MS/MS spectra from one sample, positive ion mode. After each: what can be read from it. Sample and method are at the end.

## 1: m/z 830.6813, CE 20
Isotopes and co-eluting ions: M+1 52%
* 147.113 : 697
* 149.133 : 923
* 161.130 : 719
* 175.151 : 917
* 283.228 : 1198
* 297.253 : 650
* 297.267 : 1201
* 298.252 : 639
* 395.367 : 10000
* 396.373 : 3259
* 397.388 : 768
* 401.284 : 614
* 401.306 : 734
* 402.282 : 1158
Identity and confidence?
Tentatively 16:0-Glc-Stigmasterol, CCCCCCCCCCCCCCCC(=O)OCC1OC(OC2CCC3(C)C(=CCC4C3CCC3(C)C(C(C)C=CC(CC)C(C)C)CCC43)C2)C(O)C(O)C1O or a related isomer (C51H88O7, [M+NH4]+). Class: Steroids and steroid derivatives. RT 351 s.
Peaks:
- 149.133 C11H17+
- 283.228 C17H31O3+
- 298.252 C21H32N+
- 395.367 C29H47+
- 401.284 C29H37O+
- 401.306 C26H41O3+
Possible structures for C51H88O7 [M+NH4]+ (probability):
- 16:0-Glc-Stigmasterol, CCCCCCCCCCCCCCCC(=O)OCC1OC(OC2CCC3(C)C(=CCC4C3CCC3(C)C(C(C)C=CC(CC)C(C)C)CCC43)C2)C(O)C(O)C1O, p=0.65
- CCCCCCCCCCCCCCCCC(=O)OCC1OC(OC2CCC3(C)C(=CCC4C3CCC3(C)C(C(C)C=CC(C)C(C)C)CCC43)C2)C(O)C(O)C1O, p=0.07
- other, p=0.28

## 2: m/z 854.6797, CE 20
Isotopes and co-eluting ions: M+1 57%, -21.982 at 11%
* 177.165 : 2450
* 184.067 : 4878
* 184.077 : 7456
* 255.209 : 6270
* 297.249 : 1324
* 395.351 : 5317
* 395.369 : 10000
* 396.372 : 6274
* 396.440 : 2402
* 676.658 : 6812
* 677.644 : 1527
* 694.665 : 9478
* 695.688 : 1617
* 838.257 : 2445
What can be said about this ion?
Tentative composition C53H92NO7+. This scan alone may not settle the call. RT 351 s.
Peaks:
- 177.165 C13H21+
- 184.077 C12H10NO+
- 255.209 C19H27+
- 395.351 C25H47O3+
- 395.369 C29H47+
- 676.658 C44H86NO3+ loss of C9H6O4
- 677.644 C44H85O4+ loss of C9H7NO3

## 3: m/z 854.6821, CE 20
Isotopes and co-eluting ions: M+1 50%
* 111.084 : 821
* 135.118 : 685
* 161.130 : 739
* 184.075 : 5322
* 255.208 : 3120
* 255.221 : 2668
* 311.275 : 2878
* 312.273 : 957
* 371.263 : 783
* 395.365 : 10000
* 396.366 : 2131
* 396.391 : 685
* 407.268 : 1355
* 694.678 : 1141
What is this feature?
Fragments with one fitting formula: 135.118 C10H15+. RT 350 s.

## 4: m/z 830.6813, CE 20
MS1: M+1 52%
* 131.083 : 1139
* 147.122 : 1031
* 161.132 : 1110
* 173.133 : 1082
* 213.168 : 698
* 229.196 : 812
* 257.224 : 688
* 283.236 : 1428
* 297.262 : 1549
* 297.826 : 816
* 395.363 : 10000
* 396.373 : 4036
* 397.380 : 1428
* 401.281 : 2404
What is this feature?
C51H92NO7+; most likely C51H88O7 as [M+NH4]+. No structure assigned. RT 351 s.

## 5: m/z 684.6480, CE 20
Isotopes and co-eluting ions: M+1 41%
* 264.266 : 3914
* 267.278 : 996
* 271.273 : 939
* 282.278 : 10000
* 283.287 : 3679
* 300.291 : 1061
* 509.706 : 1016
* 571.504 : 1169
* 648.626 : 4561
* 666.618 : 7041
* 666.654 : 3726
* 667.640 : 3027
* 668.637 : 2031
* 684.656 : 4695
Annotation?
Tentatively the lipid Cer 42:0;O4 (C42H85NO5, [M+H]+). RT 353 s.
Peaks:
- 282.278 C18H36NO+
- 300.291 C18H38NO2+
- 648.626 C42H82NO3+ loss of 2 H2O
- 684.656 precursor

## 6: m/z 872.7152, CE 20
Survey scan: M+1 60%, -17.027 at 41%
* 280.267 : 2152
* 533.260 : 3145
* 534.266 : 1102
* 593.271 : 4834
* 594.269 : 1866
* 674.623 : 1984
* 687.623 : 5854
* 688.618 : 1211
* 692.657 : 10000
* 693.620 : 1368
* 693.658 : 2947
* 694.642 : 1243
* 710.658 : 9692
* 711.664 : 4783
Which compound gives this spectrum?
C50H98NO10+; most likely C50H97NO10 as [M+H]+. No structure assigned. Class: Sphingolipids. RT 348 s.
Peaks:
- 692.657 C44H86NO4+ loss of C6H12O6
- 693.620 C47H81O3+ loss of C3H17NO7

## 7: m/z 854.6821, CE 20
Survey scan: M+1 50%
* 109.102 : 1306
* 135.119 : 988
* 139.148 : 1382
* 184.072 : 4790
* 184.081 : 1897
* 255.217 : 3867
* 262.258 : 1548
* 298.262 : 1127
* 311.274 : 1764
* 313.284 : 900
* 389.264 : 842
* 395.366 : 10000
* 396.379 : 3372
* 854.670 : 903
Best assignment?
Fragments with one fitting formula: 139.148 C10H19+, 109.102 C8H13+. RT 349 s.

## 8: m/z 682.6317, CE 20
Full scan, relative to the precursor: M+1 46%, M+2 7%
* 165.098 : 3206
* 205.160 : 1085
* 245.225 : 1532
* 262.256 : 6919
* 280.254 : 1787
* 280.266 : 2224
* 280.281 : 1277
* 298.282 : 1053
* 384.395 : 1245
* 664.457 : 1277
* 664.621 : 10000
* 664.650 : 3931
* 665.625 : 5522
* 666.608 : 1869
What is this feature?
Tentative composition C42H84NO5+. Class: Sphingolipids. RT 346 s.
Peaks:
- 205.160 C14H21O+
- 245.225 C18H29+
- 280.266 C18H34NO+
- 664.621 C42H82NO4+ loss of H2O
- 666.608 C41H80NO5+ loss of CH4

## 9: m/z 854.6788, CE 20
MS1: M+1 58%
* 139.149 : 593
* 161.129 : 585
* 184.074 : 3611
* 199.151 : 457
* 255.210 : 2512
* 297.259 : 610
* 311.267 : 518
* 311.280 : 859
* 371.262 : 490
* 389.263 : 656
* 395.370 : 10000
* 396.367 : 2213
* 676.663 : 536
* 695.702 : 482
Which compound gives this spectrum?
Fragments with one fitting formula: 139.149 C10H19+. RT 349 s.

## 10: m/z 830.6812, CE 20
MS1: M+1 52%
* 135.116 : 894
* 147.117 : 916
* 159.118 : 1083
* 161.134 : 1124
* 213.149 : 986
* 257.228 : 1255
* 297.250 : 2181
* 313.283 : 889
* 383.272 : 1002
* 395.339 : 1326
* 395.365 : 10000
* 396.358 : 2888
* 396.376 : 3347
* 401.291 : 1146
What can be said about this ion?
[M+NH4]+ of C51H88O7; probably 16:0-Glc-Stigmasterol, CCCCCCCCCCCCCCCC(=O)OCC1OC(OC2CCC3(C)C(=CCC4C3CCC3(C)C(C(C)C=CC(CC)C(C)C)CCC43)C2)C(O)C(O)C1O or a near isomer. RT 352 s.
Peaks:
- 135.116 C10H15+
- 147.117 C11H15+
- 159.118 C12H15+
- 161.134 C12H17+
- 213.149 C12H21O3+
- 257.228 C19H29+
- 383.272 C29H35+
- 395.365 C29H47+
- 401.291 C22H41O6+
Possible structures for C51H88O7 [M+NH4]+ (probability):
- 16:0-Glc-Stigmasterol, CCCCCCCCCCCCCCCC(=O)OCC1OC(OC2CCC3(C)C(=CCC4C3CCC3(C)C(C(C)C=CC(CC)C(C)C)CCC43)C2)C(O)C(O)C1O, p=0.43
- C=C(C)C(CC)CCC(C)C1CCC2C3CC=C4CC(OC5OC(COC(=O)CCCCCCCCCCCCCCC)C(O)C(O)C5O)CCC4(C)C3CCC12C, p=0.09
- cholesteryl 6-O-oleoyl-glucoside, CCCCCCCCC=CCCCCCCCC(=O)OCC1OC(OC2CCC3(C)C(=CCC4C3CCC3(C)C(C(C)CCCC(C)C)CCC43)C2)C(O)C(O)C1O, p=0.04
- Isofucosterol 3-O-[6-O-Hexadecanoyl-b-glucopyranoside], CC=C(CCC(C)C1CCC2C3CC=C4CC(OC5OC(COC(=O)CCCCCCCCCCCCCCC)C(O)C(O)C5O)CCC4(C)C3CCC12C)C(C)C, p=0.03
- other, p=0.41

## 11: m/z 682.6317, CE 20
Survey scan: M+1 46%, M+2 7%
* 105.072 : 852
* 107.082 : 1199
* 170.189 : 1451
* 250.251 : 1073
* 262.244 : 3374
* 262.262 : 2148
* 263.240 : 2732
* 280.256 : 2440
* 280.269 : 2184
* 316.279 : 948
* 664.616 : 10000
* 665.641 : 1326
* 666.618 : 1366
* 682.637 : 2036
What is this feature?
Tentative composition C42H84NO5+. RT 346 s.

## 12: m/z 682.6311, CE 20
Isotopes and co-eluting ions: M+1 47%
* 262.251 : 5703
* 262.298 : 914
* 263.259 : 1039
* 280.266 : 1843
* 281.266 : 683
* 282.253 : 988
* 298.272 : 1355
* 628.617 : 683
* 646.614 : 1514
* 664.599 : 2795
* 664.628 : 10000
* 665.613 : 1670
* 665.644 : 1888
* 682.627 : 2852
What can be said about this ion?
Composition C42H84NO5+; not identified further. This scan alone may not settle the call. RT 344 s.
Peaks:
- 262.251 C18H32N+
- 298.272 C18H36NO2+
- 646.614 C42H80NO3+ loss of 2 H2O
- 664.628 C42H82NO4+ loss of H2O
- 665.613 C42H81O5+ loss of NH3
- 682.627 precursor

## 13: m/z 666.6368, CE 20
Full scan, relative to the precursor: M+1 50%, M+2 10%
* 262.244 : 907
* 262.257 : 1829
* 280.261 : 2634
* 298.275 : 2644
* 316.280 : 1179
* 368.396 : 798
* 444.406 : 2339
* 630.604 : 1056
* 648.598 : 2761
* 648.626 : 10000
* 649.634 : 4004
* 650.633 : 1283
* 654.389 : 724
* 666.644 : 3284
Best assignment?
Likely the lipid Cer 42:1;O3 (C42H83NO4, [M+H]+). This scan alone may not settle the call. RT 354 s.
Peaks:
- 298.275 C18H36NO2+
- 444.406 C26H54NO4+
- 648.626 C42H82NO3+ loss of H2O
- 666.644 precursor

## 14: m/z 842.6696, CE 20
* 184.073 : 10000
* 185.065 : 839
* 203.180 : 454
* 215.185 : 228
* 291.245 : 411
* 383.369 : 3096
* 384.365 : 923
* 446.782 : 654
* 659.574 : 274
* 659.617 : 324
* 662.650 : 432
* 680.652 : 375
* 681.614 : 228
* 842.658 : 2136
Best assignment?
Tentative composition C48H93NO8P+. RT 350 s.
Peaks:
- 184.073 C5H15NO4P+
- 203.180 C15H23+
- 383.369 C28H47+
- 384.365 C27H46N+
- 842.658 precursor

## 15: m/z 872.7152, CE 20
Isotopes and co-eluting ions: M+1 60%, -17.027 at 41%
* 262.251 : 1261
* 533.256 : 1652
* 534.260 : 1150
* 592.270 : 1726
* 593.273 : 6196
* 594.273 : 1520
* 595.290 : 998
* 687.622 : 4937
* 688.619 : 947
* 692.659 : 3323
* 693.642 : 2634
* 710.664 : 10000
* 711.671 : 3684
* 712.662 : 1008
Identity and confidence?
Likely the lipid HexCer 44:1;O4 (C50H97NO10, [M+H]+). RT 348 s.
Peaks:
- 262.251 C18H32N+
- 692.659 C44H86NO4+ loss of C6H12O6
- 693.642 C44H85O5+ loss of C6H13NO5
- 710.664 C44H88NO5+ loss of C6H10O5
- 712.662 C47H86NO3+ loss of C3H12O7

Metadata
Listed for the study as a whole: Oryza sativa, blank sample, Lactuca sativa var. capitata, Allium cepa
Acquired on: Waters Xevo G2 Q-Tof
This injection: cultivar: Big smile; organism: Helianthus annuus; tissue: leaf, stem; growth med: soil (promix and vermiculite)
Study: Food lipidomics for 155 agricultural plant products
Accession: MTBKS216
